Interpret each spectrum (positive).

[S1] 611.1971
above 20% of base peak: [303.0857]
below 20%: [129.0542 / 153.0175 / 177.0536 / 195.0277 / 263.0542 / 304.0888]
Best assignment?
[M+H]+ of C28H34O15; a weak lead is Hesperidin, COc1ccc(C2CC(=O)c3c(O)cc(OC4OC(COC5OC(C)C(O)C(O)C5O)C(O)C(O)C4O)cc3O2)cc1O or something close to it. Likely class: Flavonoids. Retention 4.1 min.
Possible structures for C28H34O15 [M+H]+ (probability): 0.52 Hesperidin, COc1ccc(C2CC(=O)c3c(O)cc(OC4OC(COC5OC(C)C(O)C(O)C5O)C(O)C(O)C4O)cc3O2)cc1O; 0.15 Neohesperidin, COc1ccc(C2CC(=O)c3c(O)cc(OC4OC(CO)C(O)C(O)C4OC4OC(C)C(O)C(O)C4O)cc3O2)cc1O; 0.33 none of these

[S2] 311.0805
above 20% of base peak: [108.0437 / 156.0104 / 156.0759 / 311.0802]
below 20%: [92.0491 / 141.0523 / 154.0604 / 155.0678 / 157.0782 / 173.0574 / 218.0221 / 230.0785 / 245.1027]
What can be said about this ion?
[M+H]+ of C12H14N4O4S, probably Sulfadimethoxine, COc1cc(NS(=O)(=O)c2ccc(N)cc2)nc(OC)n1. Retention 4.4 min.
Possible structures for C12H14N4O4S [M+H]+ (probability): 0.79 Sulfadimethoxine, COc1cc(NS(=O)(=O)c2ccc(N)cc2)nc(OC)n1; 0.09 sulphamoprine, COc1cc(OC)nc(NS(=O)(=O)c2ccc(N)cc2)n1; 0.05 Sulfadoxine, COc1ncnc(NS(=O)(=O)c2ccc(N)cc2)c1OC; 0.07 none of these

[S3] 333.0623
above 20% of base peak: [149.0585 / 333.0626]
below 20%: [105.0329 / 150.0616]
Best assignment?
[M+Na]+ of C12H14N4O4S, probably Sulfadimethoxine, COc1cc(NS(=O)(=O)c2ccc(N)cc2)nc(OC)n1. Another ion of the same compound would help confirm this. Retention 4.4 min.

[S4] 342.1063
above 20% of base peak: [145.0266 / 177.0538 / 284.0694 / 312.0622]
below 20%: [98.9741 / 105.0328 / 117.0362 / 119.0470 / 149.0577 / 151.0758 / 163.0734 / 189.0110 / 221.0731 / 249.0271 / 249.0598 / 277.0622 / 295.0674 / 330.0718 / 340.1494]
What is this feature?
No formula scored well. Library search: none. Retention 4.5 min.

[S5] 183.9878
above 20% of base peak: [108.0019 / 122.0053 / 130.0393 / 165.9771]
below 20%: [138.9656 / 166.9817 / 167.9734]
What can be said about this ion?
Mass differences fit H2O to 165.9771. Tentatively 2-hydroxysulfanyl-1,3-benzothiazole, OSc1nc2ccccc2s1 (C7H5NOS2, [M+H]+). Retention 4.6 min.
Possible structures for C7H5NOS2 [M+H]+ (probability): 0.60 2-hydroxysulfanyl-1,3-benzothiazole, OSc1nc2ccccc2s1; 0.40 none of these

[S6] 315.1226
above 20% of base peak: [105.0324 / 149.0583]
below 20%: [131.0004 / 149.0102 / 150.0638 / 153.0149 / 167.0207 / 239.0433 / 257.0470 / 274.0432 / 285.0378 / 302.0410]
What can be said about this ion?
[M+H]+ of C18H18O5, probably Diethylene glycol dibenzoate, O=C(OCCOCCOC(=O)c1ccccc1)c1ccccc1. This scan alone may not settle the call. Retention 5.1 min.
Possible structures for C18H18O5 [M+H]+ (probability): 0.77 Diethylene glycol dibenzoate, O=C(OCCOCCOC(=O)c1ccccc1)c1ccccc1; 0.23 none of these

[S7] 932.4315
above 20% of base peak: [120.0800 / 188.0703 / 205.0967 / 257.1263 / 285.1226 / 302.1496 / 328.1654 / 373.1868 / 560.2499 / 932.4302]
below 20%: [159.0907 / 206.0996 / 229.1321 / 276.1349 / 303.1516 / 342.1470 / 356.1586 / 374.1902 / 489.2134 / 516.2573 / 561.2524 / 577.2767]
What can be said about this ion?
Small ions: 159.0907 C10H11N2+, 120.0800 C8H10N+. Commonly read as 159.0907 (tryptophan immonium), 120.0800 (phenylalanine immonium), though other structures fit. No formula scored well. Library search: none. Retention 5.2 min.

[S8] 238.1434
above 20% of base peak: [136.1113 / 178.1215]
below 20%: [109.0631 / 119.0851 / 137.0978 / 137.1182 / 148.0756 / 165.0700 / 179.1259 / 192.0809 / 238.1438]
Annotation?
Mass differences fit C2H4O2 to 178.1215. Likely formula C13H19NO3 ([M+H]+, ion C13H20NO3+). Retention 5.5 min.

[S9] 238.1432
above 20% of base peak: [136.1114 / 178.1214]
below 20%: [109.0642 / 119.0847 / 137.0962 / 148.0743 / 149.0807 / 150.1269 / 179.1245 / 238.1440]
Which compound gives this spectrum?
Mass differences fit C2H4O2 to 178.1214. Likely formula C13H19NO3 ([M+H]+, ion C13H20NO3+). Retention 5.5 min.

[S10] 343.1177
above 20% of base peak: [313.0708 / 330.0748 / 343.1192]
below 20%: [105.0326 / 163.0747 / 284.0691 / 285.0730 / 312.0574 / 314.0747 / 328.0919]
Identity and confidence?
Ion formula probably C19H19O6+. This scan alone may not settle the call. Retention 5.5 min.

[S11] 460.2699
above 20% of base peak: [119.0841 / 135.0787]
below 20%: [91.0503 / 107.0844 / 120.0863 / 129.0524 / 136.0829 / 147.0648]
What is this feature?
Ion formula probably C26H38NO6+. This scan alone may not settle the call. Retention 6.3 min.

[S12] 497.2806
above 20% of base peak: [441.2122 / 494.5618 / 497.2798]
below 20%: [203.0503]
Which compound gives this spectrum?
Ion formula probably C32H37N2O3+. This scan alone may not settle the call. Retention 8.4 min.

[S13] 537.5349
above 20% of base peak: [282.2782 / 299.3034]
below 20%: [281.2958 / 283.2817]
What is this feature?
[M+H]+ of C34H68N2O2; a weak lead is N-[2-(hexadecanoylamino)ethyl]hexadecanamide, CCCCCCCCCCCCCCCC(=O)NCCNC(=O)CCCCCCCCCCCCCCC or something close to it. This scan alone may not settle the call. Retention 12.0 min.
Possible structures for C34H68N2O2 [M+H]+ (probability): 0.60 N-[2-(hexadecanoylamino)ethyl]hexadecanamide, CCCCCCCCCCCCCCCC(=O)NCCNC(=O)CCCCCCCCCCCCCCC; 0.40 none of these

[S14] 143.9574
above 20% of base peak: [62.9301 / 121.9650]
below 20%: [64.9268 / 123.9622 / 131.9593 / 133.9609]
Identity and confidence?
Likely inorganic or metal-containing ion. Retention 12.0 min.

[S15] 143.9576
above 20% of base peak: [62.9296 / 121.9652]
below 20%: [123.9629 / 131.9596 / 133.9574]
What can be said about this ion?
Likely inorganic or metal-containing ion. Retention 12.6 min.

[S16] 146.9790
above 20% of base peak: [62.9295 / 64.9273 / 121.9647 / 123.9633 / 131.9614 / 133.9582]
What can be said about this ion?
Likely inorganic or metal-containing ion. Retention 13.1 min.

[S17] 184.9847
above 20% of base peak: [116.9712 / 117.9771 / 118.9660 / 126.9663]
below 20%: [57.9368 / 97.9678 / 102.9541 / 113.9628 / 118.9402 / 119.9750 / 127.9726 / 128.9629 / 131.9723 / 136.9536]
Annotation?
Likely inorganic or metal-containing ion. Retention 13.3 min.

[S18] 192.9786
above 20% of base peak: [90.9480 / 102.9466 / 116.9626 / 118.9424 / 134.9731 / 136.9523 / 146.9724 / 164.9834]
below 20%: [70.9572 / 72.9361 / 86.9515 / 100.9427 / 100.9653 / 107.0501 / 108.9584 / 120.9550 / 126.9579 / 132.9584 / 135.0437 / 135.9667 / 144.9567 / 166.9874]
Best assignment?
Likely inorganic or metal-containing ion. Retention 13.3 min.

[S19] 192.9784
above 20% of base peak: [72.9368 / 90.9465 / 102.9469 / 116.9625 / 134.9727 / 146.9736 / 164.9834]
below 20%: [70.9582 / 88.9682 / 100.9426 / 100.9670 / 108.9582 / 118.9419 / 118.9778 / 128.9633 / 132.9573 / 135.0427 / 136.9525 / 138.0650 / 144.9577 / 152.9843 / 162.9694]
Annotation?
Likely inorganic or metal-containing ion. Retention 13.3 min.

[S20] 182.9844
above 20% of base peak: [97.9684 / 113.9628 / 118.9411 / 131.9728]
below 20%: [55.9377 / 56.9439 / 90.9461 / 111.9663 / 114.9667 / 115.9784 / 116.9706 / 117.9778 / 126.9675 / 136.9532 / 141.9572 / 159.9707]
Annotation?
Likely inorganic or metal-containing ion. Retention 13.4 min.

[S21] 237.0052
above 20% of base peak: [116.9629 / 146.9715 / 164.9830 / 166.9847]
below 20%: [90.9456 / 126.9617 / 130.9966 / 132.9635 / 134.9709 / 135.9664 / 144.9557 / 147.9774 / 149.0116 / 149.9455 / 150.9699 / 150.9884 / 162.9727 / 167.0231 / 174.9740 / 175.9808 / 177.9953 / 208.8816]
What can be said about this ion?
Likely inorganic or metal-containing ion. Retention 13.4 min.

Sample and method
Source given for the study: food metagenome
Mass spectrometer: maXis
Study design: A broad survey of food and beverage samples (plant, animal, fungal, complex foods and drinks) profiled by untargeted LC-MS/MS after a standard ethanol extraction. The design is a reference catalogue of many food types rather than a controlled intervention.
This injection: material: beverage; extract: ethanol-water (9:1); method: C18 reverse phase UHPLC, ESI positive, Bruker maXis impact HD; setting: liquid; food category: beverage_nonalcoholic
Project: GFOP - Food - Beverage - Data set 1
